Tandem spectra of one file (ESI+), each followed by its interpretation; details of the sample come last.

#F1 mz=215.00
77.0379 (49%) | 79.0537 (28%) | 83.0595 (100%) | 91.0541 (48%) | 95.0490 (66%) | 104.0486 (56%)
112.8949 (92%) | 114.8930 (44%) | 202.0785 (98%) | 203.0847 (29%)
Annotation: Fragments with one fitting formula: 95.0490 C6H7O+, 91.0541 C7H7+. Commonly read as 91.0541 (benzyl or tropylium), though other structures fit. No formula scored well. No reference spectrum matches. RT 2.2 min.

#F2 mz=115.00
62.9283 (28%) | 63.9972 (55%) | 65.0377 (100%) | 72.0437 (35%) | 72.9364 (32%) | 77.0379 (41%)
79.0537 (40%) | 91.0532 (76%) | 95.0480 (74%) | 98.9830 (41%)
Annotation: No formula scored well. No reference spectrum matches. RT 2.2 min.

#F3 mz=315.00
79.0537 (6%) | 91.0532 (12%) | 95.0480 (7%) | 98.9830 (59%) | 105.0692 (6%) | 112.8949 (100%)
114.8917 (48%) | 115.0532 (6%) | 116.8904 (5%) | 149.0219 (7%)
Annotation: Likely inorganic or metal-containing ion. This scan alone may not settle the call. Estimated probability 0.78. RT 2.2 min.

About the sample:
Organism listed for the study: Water
Preparation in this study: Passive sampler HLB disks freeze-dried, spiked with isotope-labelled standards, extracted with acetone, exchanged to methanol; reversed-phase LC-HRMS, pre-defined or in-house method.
Material: river water passive sampler extract
Method: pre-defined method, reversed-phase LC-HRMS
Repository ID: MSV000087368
